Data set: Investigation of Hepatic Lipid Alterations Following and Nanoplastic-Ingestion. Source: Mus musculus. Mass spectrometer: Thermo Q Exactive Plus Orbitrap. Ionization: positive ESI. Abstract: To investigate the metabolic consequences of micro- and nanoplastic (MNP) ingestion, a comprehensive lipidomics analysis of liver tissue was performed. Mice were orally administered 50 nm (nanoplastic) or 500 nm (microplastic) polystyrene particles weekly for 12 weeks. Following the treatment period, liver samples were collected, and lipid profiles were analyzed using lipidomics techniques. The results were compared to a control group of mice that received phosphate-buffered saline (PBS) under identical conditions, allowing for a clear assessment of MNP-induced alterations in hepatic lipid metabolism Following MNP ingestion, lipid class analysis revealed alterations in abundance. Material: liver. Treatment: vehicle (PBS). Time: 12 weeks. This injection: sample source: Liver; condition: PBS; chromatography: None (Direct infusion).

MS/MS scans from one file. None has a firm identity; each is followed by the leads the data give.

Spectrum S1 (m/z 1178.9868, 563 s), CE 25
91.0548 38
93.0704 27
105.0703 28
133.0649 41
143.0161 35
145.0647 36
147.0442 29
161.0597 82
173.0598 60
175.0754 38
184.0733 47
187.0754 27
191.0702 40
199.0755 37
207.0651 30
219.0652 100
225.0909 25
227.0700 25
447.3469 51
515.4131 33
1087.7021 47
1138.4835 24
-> Small ions: 105.0703 C8H9+, 93.0704 C7H9+, 91.0548 C7H7+. Possible markers: 91.0548 (benzyl or tropylium).

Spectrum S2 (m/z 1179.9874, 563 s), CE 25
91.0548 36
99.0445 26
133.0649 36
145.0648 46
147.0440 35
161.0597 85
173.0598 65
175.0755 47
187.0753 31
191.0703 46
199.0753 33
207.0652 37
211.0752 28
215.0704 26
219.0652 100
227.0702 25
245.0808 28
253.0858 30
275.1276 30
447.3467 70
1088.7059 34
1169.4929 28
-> Small ions: 99.0445 C5H7O2+, 91.0548 C7H7+. Possible markers: 91.0548 (benzyl or tropylium).

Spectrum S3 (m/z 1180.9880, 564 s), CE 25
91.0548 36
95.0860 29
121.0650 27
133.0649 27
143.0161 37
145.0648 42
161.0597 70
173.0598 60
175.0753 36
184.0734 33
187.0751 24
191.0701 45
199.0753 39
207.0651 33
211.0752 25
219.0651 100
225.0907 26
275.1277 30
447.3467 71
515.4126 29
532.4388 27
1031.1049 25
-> Small ions: 95.0860 C7H11+, 91.0548 C7H7+. Possible markers: 91.0548 (benzyl or tropylium).

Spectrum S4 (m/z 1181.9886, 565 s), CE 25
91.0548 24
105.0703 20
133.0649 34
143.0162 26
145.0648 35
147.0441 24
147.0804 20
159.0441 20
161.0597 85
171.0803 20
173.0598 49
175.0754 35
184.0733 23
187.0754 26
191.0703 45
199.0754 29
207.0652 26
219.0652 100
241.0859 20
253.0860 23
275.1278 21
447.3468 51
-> Small ions: 105.0703 C8H9+, 91.0548 C7H7+. Possible markers: 91.0548 (benzyl or tropylium).

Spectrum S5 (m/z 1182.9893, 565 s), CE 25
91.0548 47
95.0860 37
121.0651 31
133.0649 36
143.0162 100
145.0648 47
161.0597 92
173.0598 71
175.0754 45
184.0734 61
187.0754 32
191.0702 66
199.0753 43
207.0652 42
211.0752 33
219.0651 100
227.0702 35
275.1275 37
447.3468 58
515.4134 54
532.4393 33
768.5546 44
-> Small ions: 95.0860 C7H11+, 91.0548 C7H7+. Possible markers: 91.0548 (benzyl or tropylium).

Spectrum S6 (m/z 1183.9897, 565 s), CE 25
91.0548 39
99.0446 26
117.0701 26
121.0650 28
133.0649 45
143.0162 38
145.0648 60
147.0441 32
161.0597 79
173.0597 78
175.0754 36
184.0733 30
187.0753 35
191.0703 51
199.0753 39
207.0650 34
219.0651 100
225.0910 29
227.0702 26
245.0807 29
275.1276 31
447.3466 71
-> Small ions: 99.0446 C5H7O2+, 91.0548 C7H7+. Possible markers: 91.0548 (benzyl or tropylium).

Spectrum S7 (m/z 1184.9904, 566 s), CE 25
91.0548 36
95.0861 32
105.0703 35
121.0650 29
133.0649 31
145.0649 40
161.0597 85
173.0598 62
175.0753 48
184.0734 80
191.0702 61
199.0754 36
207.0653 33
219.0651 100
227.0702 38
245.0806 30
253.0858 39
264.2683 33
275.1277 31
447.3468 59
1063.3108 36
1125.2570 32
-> Small ions: 105.0703 C8H9+, 95.0861 C7H11+, 91.0548 C7H7+. Possible markers: 91.0548 (benzyl or tropylium).

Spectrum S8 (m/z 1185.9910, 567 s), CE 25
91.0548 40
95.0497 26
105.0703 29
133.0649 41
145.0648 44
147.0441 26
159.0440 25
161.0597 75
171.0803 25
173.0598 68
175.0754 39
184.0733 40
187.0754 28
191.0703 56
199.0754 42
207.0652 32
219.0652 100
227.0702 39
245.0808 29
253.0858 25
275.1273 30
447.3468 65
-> Small ions: 105.0703 C8H9+, 95.0497 C6H7O+, 91.0548 C7H7+. Possible markers: 91.0548 (benzyl or tropylium).

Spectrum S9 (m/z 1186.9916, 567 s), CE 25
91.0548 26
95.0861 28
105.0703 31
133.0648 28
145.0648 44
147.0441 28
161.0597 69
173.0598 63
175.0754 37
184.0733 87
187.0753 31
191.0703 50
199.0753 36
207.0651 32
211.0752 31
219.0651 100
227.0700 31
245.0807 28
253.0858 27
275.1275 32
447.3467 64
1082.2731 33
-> Small ions: 105.0703 C8H9+, 95.0861 C7H11+, 91.0548 C7H7+. Possible markers: 91.0548 (benzyl or tropylium).

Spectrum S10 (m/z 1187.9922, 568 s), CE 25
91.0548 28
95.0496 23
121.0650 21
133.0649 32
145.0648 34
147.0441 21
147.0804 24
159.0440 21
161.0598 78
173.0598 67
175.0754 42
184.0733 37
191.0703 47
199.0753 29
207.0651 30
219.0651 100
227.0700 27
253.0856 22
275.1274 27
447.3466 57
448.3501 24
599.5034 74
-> Small ions: 95.0496 C6H7O+, 91.0548 C7H7+. Possible markers: 91.0548 (benzyl or tropylium).

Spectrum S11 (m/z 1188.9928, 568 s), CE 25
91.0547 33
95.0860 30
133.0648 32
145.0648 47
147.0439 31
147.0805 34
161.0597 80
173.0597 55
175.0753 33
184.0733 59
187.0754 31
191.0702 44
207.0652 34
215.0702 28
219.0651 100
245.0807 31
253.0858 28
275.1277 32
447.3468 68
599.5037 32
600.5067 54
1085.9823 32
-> Small ions: 95.0860 C7H11+, 91.0547 C7H7+. Possible markers: 91.0547 (benzyl or tropylium).

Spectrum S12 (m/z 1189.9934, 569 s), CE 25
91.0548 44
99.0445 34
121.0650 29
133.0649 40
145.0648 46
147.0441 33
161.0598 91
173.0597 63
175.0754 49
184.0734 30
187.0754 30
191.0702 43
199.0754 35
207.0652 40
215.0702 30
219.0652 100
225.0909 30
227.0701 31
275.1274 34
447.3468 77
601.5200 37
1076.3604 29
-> Small ions: 99.0445 C5H7O2+, 91.0548 C7H7+. Possible markers: 91.0548 (benzyl or tropylium).

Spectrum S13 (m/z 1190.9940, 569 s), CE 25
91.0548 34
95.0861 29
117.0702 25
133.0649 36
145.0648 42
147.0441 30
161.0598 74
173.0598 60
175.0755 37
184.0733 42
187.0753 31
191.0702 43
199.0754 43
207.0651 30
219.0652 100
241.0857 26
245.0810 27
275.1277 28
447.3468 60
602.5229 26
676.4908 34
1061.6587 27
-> Small ions: 95.0861 C7H11+, 91.0548 C7H7+. Possible markers: 91.0548 (benzyl or tropylium).

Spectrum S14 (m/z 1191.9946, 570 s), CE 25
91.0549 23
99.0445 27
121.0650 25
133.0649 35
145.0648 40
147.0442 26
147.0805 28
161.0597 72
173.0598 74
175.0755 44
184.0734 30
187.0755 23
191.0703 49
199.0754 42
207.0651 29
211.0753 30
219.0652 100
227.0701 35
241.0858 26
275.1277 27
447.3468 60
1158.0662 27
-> Small ions: 99.0445 C5H7O2+, 91.0549 C7H7+. Possible markers: 91.0549 (benzyl or tropylium).

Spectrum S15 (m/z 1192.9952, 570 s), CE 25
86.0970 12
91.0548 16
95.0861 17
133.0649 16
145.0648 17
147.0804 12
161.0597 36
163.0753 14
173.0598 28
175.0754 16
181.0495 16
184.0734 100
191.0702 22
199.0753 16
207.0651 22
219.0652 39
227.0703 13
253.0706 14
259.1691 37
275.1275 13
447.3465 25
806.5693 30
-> Small ions: 95.0861 C7H11+, 91.0548 C7H7+, 86.0970 C5H12N+. Possible markers: 91.0548 (benzyl or tropylium).

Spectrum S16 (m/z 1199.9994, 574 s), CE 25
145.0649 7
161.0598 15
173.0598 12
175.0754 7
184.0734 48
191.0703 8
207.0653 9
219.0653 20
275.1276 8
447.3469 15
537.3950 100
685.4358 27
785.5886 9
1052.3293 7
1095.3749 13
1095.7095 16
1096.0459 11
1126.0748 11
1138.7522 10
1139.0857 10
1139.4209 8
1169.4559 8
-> Not annotated.

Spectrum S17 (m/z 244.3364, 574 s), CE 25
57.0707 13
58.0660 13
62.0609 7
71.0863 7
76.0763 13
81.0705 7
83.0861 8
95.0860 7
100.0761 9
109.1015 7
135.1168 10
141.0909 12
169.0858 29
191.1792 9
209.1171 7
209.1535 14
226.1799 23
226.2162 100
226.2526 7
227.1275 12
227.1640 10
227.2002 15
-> No confident match or formula.

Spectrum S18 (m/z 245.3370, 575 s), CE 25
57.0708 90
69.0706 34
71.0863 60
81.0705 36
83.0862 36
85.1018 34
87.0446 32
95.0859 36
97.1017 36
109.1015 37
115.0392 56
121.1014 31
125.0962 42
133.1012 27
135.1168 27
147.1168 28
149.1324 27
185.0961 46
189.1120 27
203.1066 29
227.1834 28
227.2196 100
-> Unknown.

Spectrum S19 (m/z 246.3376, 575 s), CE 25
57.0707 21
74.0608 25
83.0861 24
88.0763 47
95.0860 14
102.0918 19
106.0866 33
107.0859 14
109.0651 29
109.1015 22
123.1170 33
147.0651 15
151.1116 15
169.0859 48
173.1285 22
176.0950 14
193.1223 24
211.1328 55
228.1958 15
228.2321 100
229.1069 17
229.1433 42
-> Not annotated.

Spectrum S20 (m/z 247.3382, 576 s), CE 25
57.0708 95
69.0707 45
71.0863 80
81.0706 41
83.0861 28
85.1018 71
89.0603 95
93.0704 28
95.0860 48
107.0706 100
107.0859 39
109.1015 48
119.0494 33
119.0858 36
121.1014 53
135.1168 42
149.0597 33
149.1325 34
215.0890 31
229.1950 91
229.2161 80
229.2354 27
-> Unknown.

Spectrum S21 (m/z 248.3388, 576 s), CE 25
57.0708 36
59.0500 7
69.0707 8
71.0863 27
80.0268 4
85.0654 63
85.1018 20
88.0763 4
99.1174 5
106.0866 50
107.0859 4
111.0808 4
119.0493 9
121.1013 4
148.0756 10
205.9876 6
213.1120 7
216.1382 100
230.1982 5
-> No annotation.

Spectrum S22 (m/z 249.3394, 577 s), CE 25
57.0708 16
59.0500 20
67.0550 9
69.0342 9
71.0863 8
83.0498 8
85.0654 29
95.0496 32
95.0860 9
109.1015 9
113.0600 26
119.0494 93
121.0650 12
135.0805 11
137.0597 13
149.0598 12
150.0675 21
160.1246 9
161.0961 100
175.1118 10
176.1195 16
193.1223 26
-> No annotation.
